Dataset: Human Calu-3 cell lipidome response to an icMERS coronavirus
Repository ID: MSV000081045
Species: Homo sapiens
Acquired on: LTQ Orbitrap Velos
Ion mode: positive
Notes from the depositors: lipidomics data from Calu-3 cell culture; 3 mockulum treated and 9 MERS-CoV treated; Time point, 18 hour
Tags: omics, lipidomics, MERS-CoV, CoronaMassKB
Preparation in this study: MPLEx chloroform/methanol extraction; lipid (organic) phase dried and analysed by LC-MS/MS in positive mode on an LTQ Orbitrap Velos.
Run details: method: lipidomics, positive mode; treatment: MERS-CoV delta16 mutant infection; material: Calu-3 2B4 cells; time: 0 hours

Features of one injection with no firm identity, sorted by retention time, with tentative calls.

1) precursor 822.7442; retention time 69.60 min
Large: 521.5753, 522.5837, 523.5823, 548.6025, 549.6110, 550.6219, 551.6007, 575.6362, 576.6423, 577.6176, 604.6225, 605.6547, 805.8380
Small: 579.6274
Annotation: Tentative composition C51H98NO6+. What was isolated is the M+2 isotope of that ion.

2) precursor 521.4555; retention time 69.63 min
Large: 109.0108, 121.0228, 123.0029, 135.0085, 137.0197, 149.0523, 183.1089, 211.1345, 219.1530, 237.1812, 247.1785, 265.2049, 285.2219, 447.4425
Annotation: Composition C33H61O4+; not identified further. A better scan would help confirm this.

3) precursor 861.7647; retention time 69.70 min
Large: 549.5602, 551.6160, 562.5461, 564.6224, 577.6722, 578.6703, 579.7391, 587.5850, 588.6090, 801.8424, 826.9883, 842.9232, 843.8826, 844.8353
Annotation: Tentative composition C53H101N2O6+. This ion alone may not settle the call.

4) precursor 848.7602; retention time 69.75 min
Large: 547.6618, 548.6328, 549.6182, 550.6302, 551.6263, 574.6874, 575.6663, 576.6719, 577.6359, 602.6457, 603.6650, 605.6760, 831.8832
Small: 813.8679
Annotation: Composition C53H100NO6+; not identified further. What was isolated is the M+2 isotope of that ion.

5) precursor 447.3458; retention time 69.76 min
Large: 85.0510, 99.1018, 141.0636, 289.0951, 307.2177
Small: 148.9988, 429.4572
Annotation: Tentative composition C28H47O4+. A better scan would help confirm this. Some main peaks are unassigned, so the spectrum may be mixed.

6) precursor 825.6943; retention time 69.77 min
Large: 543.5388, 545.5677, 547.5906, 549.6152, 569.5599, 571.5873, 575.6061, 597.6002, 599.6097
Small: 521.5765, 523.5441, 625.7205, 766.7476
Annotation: Tentative composition C51H94NaO6+. A better scan would help confirm this.

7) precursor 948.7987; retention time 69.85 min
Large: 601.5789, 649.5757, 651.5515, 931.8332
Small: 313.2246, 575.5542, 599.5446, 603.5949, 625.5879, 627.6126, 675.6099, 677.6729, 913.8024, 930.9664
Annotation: Tentative composition C61H106NO6+.

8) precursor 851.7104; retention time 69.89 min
Large: 545.5779, 549.6171, 569.5886 [C37H77O3+], 571.5801, 573.6180, 575.6237, 595.6010 [C39H79O3+], 597.6071, 599.6009, 623.6163
Small: 547.5781, 601.6502, 625.6954, 792.7620
Annotation: Likely formula C53H96O6 ([M+Na]+, ion C53H96NaO6+). Likely class: Glycerolipids. A better scan would help confirm this. (p = 0.90)

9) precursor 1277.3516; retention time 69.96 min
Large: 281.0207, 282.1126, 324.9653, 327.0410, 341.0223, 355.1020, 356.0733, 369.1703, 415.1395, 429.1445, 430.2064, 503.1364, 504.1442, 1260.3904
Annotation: Reads as siloxane background ion. A better scan would help confirm this. (p = 0.93)

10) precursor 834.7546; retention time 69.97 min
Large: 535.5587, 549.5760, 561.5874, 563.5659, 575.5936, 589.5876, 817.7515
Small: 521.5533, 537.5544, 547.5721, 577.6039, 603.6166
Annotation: Composition C52H100NO6+; not identified further. A better scan would help confirm this.

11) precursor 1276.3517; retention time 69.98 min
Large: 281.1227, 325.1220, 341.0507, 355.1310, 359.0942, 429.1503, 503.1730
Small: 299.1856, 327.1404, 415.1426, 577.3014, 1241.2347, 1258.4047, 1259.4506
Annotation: Reads as siloxane background ion. A better scan would help confirm this. (p = 0.93)

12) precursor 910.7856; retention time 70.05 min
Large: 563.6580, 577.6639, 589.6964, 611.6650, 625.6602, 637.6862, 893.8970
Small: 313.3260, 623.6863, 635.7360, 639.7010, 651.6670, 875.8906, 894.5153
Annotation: Tentative composition C58H104NO6+.

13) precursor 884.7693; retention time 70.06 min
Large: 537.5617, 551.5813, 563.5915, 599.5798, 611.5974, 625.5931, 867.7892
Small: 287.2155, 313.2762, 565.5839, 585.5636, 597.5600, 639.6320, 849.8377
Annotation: Tentative composition C56H102NO6+. Some main peaks are unassigned, so the spectrum may be mixed.

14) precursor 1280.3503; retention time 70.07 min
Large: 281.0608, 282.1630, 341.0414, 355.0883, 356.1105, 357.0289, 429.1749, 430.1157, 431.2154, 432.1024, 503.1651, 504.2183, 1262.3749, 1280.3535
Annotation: Reads as siloxane background ion. A better scan would help confirm this. (p = 0.93)

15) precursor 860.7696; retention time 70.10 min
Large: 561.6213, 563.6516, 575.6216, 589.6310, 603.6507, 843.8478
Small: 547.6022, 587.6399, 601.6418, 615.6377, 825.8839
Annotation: Composition C54H102NO6+; not identified further. A better scan would help confirm this.

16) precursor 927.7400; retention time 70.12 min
Large: 351.2421, 577.6206, 579.6324, 580.6441, 599.6103, 645.5901, 671.6143 [C48H79O+], 909.9047
Small: 578.6373, 581.5903, 600.5936, 646.5905, 649.6318, 672.6705
Annotation: Tentative composition C59H100NaO6+.

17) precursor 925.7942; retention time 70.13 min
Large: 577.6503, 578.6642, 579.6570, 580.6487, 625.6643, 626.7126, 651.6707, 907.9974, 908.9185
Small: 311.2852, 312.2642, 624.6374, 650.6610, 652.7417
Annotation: Tentative composition C58H105N2O6+. This ion alone may not settle the call.

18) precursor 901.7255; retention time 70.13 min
Large: 91.0538 [C7H7+], 93.0695 [C7H9+], 95.0852 [C7H11+], 97.1009 [C7H13+], 109.1010 [C8H13+], 123.1169 [C9H15+], 131.0857 [C10H11+], 184.0733 [C9H12O4+•], 351.2301, 551.5027, 573.4836 [C35H66NaO4+], 623.5040 [C41H67O4+], 645.4860 [C41H66NaO4+], 901.7246 [precursor]
Annotation: Tentative composition C57H98NaO6+.

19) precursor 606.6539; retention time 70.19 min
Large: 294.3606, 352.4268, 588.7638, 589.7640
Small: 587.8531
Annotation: Reads as inorganic or metal-containing ion. (p = 0.65)

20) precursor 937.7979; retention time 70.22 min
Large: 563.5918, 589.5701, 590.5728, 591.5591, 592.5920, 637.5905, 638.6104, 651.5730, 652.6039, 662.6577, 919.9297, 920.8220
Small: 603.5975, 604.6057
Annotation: Tentative composition C59H105N2O6+. This ion alone may not settle the call.

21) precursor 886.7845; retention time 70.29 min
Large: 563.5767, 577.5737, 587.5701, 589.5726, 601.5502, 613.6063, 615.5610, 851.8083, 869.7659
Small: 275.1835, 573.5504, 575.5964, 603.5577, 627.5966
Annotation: Tentative composition C56H104NO6+.

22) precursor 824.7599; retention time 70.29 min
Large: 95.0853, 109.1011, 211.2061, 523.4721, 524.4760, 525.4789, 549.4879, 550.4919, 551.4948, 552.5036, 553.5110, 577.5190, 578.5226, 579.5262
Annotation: Tentative composition C51H100NO6+. What was isolated is the M+2 isotope of that ion.

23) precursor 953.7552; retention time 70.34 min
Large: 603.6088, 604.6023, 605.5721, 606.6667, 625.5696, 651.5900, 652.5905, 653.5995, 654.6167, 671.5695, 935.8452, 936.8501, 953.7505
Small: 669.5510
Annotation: Composition C61H102NaO6+; not identified further. A better scan would help confirm this.

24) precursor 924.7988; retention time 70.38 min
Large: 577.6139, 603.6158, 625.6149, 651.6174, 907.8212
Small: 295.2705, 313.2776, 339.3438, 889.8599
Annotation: Tentative composition C59H106NO6+. Likely class: Glycerolipids. (p = 0.76)

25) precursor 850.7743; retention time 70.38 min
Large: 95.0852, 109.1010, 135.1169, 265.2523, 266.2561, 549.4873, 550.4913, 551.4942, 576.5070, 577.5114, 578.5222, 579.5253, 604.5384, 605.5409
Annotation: Tentative composition C53H102NO6+. What was isolated is the M+2 isotope of that ion.

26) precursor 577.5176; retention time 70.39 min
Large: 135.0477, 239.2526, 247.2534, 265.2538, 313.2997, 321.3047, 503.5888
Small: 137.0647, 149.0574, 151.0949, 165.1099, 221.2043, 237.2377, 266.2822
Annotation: Tentative composition C37H69O4+.

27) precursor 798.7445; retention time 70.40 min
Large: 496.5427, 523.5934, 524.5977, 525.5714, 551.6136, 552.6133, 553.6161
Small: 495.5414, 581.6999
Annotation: Tentative composition C49H98NO6+. What was isolated is the M+2 isotope of that ion.

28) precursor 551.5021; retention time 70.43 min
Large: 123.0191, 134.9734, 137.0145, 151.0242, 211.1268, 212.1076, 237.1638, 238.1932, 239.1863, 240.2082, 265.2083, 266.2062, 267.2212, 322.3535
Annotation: Composition C35H67O4+; not identified further. A better scan would help confirm this.

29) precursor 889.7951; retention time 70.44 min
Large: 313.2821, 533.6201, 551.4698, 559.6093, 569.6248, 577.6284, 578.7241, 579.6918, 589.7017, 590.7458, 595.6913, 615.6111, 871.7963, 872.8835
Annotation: Tentative composition C55H105N2O6+. This ion alone may not settle the call.
